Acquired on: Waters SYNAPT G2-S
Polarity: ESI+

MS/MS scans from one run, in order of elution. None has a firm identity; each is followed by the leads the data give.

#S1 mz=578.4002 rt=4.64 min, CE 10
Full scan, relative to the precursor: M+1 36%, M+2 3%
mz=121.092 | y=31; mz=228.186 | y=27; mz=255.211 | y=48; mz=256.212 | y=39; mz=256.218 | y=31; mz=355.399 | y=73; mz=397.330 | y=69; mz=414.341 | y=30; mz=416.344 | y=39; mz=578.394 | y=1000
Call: No confident formula. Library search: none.

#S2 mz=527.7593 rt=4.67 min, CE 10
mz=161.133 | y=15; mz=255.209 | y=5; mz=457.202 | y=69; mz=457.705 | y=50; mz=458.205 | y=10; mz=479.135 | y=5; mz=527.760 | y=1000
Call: Likely multiply charged ion. This ion alone may not settle the call. Confidence 0.90. The spectrum may be mixed.

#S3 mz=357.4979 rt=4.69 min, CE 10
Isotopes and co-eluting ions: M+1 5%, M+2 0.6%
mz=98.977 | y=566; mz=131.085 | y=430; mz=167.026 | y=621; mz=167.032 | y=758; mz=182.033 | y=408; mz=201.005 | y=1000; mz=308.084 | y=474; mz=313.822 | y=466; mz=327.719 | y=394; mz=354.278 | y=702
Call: Likely multiply charged ion. This ion alone may not settle the call. Confidence 0.90.

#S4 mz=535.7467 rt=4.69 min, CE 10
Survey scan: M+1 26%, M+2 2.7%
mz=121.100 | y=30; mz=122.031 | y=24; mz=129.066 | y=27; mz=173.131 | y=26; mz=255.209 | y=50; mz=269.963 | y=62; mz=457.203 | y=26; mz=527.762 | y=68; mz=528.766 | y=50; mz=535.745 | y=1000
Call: Likely multiply charged ion. This ion alone may not settle the call. Confidence 0.90.

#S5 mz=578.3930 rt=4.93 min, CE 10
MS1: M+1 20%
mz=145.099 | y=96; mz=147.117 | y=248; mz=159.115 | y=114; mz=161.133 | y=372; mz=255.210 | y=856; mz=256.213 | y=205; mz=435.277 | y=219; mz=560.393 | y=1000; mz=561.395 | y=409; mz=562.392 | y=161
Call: Best ion formula, uncertain: C33H54NO7+. The selected precursor is its M+2 isotope peak.

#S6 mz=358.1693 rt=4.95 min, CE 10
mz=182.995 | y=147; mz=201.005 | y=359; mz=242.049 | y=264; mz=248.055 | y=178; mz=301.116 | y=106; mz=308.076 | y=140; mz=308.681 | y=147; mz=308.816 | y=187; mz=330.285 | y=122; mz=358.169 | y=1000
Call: Likely multiply charged ion. This ion alone may not settle the call. Confidence 0.90. The spectrum may be mixed.

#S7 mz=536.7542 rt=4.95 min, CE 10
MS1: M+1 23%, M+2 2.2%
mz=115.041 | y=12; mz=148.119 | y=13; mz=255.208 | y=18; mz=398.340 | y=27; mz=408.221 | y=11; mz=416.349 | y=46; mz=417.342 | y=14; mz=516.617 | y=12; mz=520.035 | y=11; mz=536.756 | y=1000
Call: Likely multiply charged ion. This ion alone may not settle the call. Confidence 0.90.

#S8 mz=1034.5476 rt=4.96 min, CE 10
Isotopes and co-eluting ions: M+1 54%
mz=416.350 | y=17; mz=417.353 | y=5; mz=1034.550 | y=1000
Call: [M+H]+ of C50H83NO21; a weak lead is Tomatine, CC1CCC2(NC1)OC1CC3C4CCC5CC(OC6OC(CO)C(OC7OC(CO)C(O)C(OC8OCC(O)C(O)C8O)C7OC7OC(CO)C(O)C(O)C7O)C(O)C6O)CCC5(C)C4CCC3(C)C1C2C or something close to it. Class: Steroids and steroid derivatives. A better scan would help confirm this. Confidence 0.62.
Chance of each structure for C50H83NO21 [M+H]+: Tomatine, CC1CCC2(NC1)OC1CC3C4CCC5CC(OC6OC(CO)C(OC7OC(CO)C(O)C(OC8OCC(O)C(O)C8O)C7OC7OC(CO)C(O)C(O)C7O)C(O)C6O)CCC5(C)C4CCC3(C)C1C2C, p=29%; not listed, p=71%
Peaks: 1034.550 = precursor; 416.350 = C27H46NO2+

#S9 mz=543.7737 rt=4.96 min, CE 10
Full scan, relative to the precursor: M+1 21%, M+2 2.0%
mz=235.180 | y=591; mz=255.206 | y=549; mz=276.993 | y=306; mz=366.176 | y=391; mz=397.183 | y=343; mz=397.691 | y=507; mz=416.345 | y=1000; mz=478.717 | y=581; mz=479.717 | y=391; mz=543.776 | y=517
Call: Likely multiply charged ion. This ion alone may not settle the call. Confidence 0.90.

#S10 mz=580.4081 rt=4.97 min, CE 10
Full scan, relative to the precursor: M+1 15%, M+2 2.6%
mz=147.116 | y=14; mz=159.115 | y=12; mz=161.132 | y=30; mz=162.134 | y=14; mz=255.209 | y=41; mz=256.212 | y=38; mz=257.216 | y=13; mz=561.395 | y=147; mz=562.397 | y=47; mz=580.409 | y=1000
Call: Best ion formula, uncertain: C33H56NO7+. The selected precursor is its M+2 isotope peak.

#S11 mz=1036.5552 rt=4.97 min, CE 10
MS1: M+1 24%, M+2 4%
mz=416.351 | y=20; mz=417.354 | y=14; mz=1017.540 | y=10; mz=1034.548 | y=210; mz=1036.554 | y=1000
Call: The ion is C50H84NO21+. Class: Steroids and steroid derivatives. The selected precursor is its M+2 isotope peak. Confidence 0.95.

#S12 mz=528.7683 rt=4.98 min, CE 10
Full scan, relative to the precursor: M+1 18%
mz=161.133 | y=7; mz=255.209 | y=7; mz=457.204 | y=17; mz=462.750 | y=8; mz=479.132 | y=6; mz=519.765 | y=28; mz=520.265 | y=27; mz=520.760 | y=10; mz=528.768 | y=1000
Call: Likely multiply charged ion. This ion alone may not settle the call. Confidence 0.90.

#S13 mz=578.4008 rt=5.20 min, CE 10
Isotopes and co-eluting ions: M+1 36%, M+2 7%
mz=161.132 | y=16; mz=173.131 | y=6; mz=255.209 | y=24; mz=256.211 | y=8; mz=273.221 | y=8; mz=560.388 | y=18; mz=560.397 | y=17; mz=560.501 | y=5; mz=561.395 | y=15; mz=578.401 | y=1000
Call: Best ion formula, uncertain: C33H56NO7+. A better scan would help confirm this.

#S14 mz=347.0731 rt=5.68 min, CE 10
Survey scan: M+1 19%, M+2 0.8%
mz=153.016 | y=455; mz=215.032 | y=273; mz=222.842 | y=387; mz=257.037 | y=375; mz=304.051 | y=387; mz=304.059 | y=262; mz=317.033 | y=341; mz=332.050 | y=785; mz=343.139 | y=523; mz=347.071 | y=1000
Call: The ion is C17H15O8+. A better scan would help confirm this. Some main peaks are unassigned, so the spectrum may be mixed.

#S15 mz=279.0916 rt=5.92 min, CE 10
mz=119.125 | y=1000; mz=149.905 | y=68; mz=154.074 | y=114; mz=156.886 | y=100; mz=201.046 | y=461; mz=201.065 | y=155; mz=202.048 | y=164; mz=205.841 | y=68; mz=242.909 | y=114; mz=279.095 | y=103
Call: Best ion formula, uncertain: C18H16OP+. Some main peaks are unassigned, so the spectrum may be mixed.
